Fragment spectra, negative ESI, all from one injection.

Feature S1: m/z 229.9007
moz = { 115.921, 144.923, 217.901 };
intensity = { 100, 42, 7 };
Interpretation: Reads as inorganic or metal-containing ion.

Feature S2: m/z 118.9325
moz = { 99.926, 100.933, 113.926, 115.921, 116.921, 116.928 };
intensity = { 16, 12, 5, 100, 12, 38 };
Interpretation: Reads as inorganic or metal-containing ion.

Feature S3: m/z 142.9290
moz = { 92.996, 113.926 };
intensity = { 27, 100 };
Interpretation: Reads as inorganic or metal-containing ion. A better scan would help confirm this.

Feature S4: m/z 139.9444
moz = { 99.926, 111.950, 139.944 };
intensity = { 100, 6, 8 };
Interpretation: Reads as inorganic or metal-containing ion. A better scan would help confirm this.

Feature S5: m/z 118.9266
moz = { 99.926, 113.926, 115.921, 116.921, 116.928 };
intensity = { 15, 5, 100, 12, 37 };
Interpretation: Reads as inorganic or metal-containing ion.

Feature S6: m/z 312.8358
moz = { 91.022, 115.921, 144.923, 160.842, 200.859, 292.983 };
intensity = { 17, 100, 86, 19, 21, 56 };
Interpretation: Reads as inorganic or metal-containing ion.

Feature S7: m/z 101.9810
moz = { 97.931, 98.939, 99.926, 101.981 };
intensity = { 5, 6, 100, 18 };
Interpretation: Reads as inorganic or metal-containing ion.

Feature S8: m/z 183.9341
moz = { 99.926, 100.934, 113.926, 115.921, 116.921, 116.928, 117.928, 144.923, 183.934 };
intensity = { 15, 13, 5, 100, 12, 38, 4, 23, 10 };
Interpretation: Reads as inorganic or metal-containing ion.
